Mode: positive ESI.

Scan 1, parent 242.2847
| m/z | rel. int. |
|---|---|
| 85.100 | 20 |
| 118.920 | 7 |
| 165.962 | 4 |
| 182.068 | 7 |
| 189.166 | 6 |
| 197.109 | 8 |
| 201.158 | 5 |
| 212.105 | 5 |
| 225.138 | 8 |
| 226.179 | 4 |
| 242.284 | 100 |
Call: Best ion formula, uncertain: C16H36N+. RT = 356 s

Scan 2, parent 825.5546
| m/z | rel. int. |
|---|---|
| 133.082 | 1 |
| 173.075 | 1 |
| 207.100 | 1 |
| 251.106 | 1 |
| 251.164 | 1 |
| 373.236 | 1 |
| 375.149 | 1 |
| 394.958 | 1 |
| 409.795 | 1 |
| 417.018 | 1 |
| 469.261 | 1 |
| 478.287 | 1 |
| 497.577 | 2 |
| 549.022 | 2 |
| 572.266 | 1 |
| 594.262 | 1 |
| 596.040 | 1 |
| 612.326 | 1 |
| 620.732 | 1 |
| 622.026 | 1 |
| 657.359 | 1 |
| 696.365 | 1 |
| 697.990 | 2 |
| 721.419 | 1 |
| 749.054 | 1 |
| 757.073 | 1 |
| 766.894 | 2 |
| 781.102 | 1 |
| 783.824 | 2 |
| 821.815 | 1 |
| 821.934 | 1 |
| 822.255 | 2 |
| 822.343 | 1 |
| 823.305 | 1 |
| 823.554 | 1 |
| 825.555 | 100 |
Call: Best ion formula, uncertain: C40H82NaO15+. This ion alone may not settle the call. RT = 381 s

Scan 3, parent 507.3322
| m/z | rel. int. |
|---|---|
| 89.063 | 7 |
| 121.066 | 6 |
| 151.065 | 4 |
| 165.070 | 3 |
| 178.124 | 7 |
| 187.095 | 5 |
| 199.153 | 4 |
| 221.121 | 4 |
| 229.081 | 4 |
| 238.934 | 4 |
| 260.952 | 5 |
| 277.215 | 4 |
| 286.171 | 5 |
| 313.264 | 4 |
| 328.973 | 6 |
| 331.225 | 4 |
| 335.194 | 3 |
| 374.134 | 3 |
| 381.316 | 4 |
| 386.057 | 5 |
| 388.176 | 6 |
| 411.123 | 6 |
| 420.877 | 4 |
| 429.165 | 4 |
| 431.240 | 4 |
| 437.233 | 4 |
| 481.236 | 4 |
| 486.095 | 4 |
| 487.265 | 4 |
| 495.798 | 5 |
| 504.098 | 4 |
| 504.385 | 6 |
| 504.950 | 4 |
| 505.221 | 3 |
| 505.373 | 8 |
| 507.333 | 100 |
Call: Best ion formula, uncertain: C29H47O7+. A better scan would help confirm this. RT = 376 s

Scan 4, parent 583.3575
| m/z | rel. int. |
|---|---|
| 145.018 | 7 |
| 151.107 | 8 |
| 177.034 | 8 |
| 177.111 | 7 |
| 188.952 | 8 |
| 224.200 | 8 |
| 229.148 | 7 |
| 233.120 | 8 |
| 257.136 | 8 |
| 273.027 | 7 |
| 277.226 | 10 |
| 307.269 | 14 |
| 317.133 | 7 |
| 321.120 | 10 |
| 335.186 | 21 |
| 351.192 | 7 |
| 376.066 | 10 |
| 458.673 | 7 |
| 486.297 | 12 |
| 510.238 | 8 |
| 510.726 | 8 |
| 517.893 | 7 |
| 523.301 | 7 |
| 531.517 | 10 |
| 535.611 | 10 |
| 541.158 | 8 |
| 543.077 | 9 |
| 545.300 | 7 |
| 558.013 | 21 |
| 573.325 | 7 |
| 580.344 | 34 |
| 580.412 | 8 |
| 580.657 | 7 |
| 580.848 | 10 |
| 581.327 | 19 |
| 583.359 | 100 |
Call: Best ion formula, uncertain: C33H52NaO7+. A better scan would help confirm this. RT = 347 s

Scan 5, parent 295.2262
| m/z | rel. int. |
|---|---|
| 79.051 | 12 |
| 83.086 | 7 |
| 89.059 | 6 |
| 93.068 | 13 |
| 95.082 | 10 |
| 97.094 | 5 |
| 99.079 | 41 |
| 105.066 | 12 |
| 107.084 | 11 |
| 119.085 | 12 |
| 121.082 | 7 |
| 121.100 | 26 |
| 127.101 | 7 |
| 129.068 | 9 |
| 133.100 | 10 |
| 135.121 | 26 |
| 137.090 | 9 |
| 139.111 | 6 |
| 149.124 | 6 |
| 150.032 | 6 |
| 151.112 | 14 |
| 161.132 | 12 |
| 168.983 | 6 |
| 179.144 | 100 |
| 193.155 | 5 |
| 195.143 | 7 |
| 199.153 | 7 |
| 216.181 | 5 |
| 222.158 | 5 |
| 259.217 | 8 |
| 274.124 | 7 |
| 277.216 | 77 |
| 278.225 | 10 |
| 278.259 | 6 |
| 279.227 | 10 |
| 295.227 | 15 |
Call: The ion is C18H31O3+. A better scan would help confirm this. RT = 352 s.
Fragment ions: 83.086 = C6H11+; 119.085 = C9H11+ loss of C9H20O3; 139.111 = C9H15O+ loss of C9H16O2; 151.112 = C10H15O+ loss of C8H16O2; 161.132 = C12H17+ loss of C6H14O3; 179.144 = C12H19O+ loss of C6H12O2; 277.216 = C18H29O2+ loss of H2O; 278.225 = C18H30O2+•; 295.227 = C18H31O3+ precursor

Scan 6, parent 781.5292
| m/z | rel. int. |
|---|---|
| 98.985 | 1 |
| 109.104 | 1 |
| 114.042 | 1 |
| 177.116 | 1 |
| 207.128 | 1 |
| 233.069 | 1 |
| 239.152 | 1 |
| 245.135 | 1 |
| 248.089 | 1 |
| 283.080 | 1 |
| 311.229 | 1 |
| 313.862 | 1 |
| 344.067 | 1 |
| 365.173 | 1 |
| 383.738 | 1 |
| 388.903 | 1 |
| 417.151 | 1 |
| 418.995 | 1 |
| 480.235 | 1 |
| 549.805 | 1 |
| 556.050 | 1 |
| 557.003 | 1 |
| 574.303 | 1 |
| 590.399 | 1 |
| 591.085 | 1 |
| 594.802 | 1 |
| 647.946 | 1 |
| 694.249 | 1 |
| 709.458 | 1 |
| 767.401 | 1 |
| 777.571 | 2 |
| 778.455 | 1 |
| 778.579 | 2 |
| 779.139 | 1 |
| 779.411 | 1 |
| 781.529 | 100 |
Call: Best ion formula, uncertain: C38H78NaO14+. This ion alone may not settle the call. RT = 383 s

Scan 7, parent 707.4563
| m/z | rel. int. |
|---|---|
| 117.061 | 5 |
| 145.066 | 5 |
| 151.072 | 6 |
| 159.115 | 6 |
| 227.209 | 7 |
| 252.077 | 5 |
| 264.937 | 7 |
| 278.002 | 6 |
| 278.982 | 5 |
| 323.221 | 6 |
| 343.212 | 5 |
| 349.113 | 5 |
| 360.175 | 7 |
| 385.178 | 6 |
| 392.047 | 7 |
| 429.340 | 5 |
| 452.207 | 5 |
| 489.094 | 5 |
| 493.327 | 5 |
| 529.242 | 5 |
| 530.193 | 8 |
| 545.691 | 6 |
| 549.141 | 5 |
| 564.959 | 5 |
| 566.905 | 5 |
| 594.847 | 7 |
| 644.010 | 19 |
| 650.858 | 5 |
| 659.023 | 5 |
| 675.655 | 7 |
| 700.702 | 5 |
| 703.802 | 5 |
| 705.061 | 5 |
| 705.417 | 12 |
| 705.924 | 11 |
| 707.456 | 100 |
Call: Best ion formula, uncertain: C34H68NaO13+. A better scan would help confirm this. RT = 365 s

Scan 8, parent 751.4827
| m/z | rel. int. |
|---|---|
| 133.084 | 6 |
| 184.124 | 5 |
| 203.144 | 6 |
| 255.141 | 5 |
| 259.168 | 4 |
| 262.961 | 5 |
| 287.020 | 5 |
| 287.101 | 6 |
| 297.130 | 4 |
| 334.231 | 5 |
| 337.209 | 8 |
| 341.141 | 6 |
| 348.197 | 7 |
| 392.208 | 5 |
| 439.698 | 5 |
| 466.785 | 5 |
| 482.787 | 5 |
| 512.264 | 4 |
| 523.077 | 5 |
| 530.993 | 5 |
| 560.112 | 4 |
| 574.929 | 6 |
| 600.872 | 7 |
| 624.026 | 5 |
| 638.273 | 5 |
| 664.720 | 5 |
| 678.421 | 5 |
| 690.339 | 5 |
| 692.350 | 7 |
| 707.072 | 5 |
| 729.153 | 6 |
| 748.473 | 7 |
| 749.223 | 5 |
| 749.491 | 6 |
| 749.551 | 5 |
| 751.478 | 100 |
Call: Best ion formula, uncertain: C36H72NaO14+. A better scan would help confirm this. RT = 365 s

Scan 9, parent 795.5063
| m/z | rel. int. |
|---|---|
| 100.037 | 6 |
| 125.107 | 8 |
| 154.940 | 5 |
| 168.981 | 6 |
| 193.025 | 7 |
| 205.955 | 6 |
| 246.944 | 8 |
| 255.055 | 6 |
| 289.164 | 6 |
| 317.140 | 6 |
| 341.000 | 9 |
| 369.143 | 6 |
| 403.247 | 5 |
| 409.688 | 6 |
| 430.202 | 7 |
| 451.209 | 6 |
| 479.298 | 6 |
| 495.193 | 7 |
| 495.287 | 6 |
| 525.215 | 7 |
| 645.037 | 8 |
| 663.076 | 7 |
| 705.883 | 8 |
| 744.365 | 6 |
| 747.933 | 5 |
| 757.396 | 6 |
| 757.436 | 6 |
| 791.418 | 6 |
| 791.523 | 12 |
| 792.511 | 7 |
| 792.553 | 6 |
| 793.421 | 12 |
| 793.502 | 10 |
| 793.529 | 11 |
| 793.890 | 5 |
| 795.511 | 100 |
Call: The ion is C38H76NaO15+. This ion alone may not settle the call. RT = 364 s

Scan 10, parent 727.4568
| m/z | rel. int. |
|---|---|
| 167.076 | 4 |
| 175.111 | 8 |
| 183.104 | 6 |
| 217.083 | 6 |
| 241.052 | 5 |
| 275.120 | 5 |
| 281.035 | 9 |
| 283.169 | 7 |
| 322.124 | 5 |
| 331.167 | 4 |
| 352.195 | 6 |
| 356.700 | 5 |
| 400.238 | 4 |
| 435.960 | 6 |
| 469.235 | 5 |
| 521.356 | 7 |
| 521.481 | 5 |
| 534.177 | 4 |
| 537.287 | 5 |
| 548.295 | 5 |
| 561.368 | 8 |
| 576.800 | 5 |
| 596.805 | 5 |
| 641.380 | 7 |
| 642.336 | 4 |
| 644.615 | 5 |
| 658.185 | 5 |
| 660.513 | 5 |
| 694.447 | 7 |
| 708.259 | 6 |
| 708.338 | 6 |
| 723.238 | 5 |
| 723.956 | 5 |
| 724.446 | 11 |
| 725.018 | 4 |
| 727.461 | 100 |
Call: Best ion formula, uncertain: C37H68NaO12+. This ion alone may not settle the call. RT = 373 s

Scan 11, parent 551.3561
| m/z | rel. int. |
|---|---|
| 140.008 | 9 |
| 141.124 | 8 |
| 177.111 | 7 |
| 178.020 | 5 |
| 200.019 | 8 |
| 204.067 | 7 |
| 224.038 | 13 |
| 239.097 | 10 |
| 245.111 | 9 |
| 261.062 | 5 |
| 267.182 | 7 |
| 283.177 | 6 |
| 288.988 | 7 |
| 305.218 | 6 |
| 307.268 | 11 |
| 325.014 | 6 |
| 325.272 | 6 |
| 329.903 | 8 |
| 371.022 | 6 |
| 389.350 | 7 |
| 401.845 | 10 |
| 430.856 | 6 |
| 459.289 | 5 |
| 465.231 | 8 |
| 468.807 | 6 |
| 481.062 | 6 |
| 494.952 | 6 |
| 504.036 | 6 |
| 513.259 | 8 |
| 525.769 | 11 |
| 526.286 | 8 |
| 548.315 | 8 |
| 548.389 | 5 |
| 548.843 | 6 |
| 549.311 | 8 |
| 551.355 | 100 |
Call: Best ion formula, uncertain: C29H52NaO8+. This ion alone may not settle the call. RT = 376 s

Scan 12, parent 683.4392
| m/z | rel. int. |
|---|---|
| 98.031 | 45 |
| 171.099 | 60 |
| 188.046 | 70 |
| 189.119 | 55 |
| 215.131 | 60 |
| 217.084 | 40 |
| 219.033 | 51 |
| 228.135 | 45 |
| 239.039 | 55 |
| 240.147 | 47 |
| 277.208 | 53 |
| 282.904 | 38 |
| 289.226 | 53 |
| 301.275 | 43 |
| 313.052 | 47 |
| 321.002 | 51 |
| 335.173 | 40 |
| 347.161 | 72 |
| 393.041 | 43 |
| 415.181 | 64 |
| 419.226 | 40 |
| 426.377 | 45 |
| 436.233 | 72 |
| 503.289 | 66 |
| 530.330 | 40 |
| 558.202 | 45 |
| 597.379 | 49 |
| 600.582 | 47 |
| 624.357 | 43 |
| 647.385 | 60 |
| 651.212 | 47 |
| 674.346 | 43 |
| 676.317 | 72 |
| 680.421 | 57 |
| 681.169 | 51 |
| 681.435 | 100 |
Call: Best ion formula, uncertain: C37H63O11+. A better scan would help confirm this. RT = 374 s

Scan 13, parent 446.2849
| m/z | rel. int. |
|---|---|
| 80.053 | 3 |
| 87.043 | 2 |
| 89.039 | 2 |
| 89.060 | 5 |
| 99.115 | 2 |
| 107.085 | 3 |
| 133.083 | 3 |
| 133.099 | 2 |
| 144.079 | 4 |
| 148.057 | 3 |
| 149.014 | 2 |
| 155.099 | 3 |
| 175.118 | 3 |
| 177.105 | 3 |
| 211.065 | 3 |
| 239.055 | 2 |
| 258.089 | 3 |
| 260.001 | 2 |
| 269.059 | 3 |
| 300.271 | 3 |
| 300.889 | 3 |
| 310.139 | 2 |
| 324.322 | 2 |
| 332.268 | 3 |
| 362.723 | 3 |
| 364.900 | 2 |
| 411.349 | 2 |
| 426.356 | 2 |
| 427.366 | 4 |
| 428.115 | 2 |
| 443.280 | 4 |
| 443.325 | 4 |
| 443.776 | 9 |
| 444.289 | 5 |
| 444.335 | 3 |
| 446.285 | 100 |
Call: Fragments with one fitting formula: 107.085 C8H11+, 89.060 C4H9O2+, 89.039 C7H5+. Commonly read as 89.060 (polyethylene glycol unit), though other structures fit. Formula: undetermined. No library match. RT = 382 s

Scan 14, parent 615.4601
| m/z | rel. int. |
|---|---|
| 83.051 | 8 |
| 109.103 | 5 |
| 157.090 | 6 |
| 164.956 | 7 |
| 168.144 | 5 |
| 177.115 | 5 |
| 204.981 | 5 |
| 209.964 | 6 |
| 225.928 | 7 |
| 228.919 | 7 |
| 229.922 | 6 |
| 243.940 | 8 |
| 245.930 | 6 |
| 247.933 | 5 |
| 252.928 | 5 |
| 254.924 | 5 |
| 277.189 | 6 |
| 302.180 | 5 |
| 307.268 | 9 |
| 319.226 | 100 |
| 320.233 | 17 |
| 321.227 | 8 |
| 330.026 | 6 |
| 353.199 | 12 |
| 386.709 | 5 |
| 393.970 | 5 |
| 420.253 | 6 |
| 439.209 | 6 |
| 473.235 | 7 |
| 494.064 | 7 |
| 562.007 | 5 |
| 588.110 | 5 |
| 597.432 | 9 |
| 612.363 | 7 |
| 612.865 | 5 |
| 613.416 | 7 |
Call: Best ion formula, uncertain: C36H64NaO6+. This spectrum alone may not be enough to confirm it. RT = 345 s.
Fragment ions: 319.226 = C20H31O3+; 320.233 = C20H32O3+•; 321.227 = C16H33O6+

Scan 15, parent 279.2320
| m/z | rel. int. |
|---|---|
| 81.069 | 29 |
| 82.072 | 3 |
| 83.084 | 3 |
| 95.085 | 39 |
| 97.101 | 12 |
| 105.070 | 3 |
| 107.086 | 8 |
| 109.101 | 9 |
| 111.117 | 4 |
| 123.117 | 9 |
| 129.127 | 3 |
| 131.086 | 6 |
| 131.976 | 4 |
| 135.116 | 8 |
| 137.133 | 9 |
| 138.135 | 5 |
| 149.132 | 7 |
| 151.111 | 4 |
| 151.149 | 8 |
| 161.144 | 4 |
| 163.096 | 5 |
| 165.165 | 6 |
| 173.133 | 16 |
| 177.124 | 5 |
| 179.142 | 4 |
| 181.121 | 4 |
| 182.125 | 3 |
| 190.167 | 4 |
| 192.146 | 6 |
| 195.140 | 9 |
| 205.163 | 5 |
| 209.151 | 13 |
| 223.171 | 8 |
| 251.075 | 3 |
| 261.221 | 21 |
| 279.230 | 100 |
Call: The ion is C18H31O2+. RT = 343 s.
Fragment ions: 81.069 = C6H9+ loss of C12H22O2; 95.085 = C7H11+ loss of C11H20O2; 97.101 = C7H13+ loss of C11H18O2; 105.070 = C8H9+ loss of C10H22O2; 107.086 = C8H11+ loss of C10H20O2; 109.101 = C8H13+ loss of C10H18O2; 111.117 = C8H15+ loss of C10H16O2; 123.117 = C9H15+ loss of C9H16O2; 129.127 = C8H17O+ loss of C10H14O; 131.086 = C10H11+ loss of C8H20O2; 135.116 = C10H15+ loss of C8H16O2; 149.132 = C11H17+ loss of C7H14O2; 151.111 = C10H15O+ loss of C8H16O; 181.121 = C11H17O2+ loss of C7H14; 261.221 = C18H29O+ loss of H2O; 279.230 = C18H31O2+ precursor

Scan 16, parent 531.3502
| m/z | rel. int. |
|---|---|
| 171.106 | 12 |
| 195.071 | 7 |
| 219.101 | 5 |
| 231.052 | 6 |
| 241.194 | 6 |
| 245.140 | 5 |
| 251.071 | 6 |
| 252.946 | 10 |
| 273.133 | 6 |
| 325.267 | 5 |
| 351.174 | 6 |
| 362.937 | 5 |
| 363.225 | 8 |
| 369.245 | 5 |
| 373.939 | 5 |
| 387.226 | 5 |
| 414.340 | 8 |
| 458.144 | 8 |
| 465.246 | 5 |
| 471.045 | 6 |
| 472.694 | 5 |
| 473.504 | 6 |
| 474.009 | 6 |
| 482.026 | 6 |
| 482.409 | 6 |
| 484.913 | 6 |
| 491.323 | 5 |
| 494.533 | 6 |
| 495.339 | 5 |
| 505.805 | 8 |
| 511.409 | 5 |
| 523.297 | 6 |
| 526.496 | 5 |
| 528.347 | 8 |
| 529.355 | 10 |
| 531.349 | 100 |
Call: The ion is C26H52NaO9+. This ion alone may not settle the call. RT = 367 s
